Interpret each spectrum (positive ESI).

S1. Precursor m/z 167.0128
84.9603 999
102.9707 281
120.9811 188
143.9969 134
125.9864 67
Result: Likely inorganic or metal-containing ion. Confidence 0.80. Retention time: 335 s.

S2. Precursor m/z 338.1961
321.1691 999
303.1588 410 C18H23O4+ (loss of H2O + NH3)
265.1075 372 C14H17O5+ (loss of C4H11N)
219.1018 220 C13H15O3+ (loss of C5H13NO2)
221.1165 207
159.0802 179 C11H11O+ (loss of C7H17NO4)
338.1971 171 C18H28NO5+ (precursor)
321.1329 160
175.1121 126 C12H15O+ (loss of C6H13NO4)
285.1493 110 C18H21O3+ (loss of 2 H2O + NH3)
257.1538 93 C17H21O2+ (loss of CH7NO3)
306.1353 83
275.1635 78
247.0970 75
303.1219 67
191.1071 65 C12H15O2+ (loss of C6H13NO3)
259.1337 55 C16H19O3+ (loss of C2H9NO2)
173.0965 43 C12H13O+ (loss of C6H15NO4)
173.1324 41 C13H17+ (loss of C5H11NO5)
285.1152 40
105.0703 39
215.1087 39
201.0917 39
97.0652 37
259.1676 36
171.1181 36
231.1397 35
211.1484 35
83.0495 31
203.1070 31
247.1320 30
Result: C18H28NO5+; most likely C18H24O5 as [M+NH4]+. No structure assigned. Confidence 0.96. Retention time: 339 s.

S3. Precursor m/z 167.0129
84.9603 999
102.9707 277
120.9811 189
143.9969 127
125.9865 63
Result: Likely inorganic or metal-containing ion. Confidence 0.80. Retention time: 340 s.

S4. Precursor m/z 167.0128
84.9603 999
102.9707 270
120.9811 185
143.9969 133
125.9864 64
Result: Likely inorganic or metal-containing ion. Confidence 0.80. Retention time: 346 s.

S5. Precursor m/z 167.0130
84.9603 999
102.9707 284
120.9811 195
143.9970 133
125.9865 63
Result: Likely inorganic or metal-containing ion. Confidence 0.80. Retention time: 351 s.

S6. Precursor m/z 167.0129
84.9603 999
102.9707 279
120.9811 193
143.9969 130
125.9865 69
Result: Likely inorganic or metal-containing ion. Confidence 0.80. Retention time: 356 s.

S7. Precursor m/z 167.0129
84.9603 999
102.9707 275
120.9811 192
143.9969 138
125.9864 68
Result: Likely inorganic or metal-containing ion. Confidence 0.80. Retention time: 361 s.

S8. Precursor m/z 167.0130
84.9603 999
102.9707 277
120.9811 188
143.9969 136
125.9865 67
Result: Likely inorganic or metal-containing ion. Confidence 0.80. Retention time: 367 s.

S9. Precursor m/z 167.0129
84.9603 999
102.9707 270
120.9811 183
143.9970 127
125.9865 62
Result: Likely inorganic or metal-containing ion. Confidence 0.80. Retention time: 377 s.

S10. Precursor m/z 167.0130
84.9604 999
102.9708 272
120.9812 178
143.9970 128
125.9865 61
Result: Likely inorganic or metal-containing ion. Confidence 0.80. Retention time: 383 s.

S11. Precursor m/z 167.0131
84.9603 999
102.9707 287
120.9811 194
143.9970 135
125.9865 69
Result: Likely inorganic or metal-containing ion. Confidence 0.80. Retention time: 389 s.

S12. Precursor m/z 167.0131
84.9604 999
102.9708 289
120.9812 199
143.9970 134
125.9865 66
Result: Likely inorganic or metal-containing ion. Confidence 0.80. Retention time: 394 s.

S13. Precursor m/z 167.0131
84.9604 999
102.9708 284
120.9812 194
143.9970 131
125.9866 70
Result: Likely inorganic or metal-containing ion. Confidence 0.80. Retention time: 399 s.

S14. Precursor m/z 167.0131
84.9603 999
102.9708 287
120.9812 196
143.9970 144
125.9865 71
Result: Likely inorganic or metal-containing ion. Confidence 0.80. Retention time: 410 s.

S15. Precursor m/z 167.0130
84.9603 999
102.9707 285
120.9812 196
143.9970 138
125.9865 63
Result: Likely inorganic or metal-containing ion. Confidence 0.80. Retention time: 416 s.

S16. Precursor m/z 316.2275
316.2274 999 C20H30NO2+ (precursor)
270.2218 471 C19H28N+ (loss of CH2O2)
298.2168 122 C20H28NO+ (loss of H2O)
Result: C20H30NO2+; most likely C20H29NO2 as [M+H]+. No structure assigned. Confidence 0.87. Retention time: 421 s.
Structure candidates for C20H29NO2 [M+H]+, most likely first: CC1=CC2(CC#N)CCC3C(C)(C(=O)O)CCCC3(C)C2CC1 0.15; CC12CCC3C(CCC4Cc5oncc5CC43C)C1CCC2O 0.06; CC(C)c1cc2c(cc1N)C1(C)CCCC(C)(C(=O)O)C1CC2 0.05; CC1=CCC2C(CC#N)(CCC3C(C)(C(=O)O)CCCC23C)C1 0.05; other 0.69

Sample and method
Source given for the study: environmental samples
Mass spectrometer: Q Exactive
Setting: surface seawater, pier
Method: acidic mobile phase
Material: seawater dissolved organic matter
Dataset: 2D-DOM I
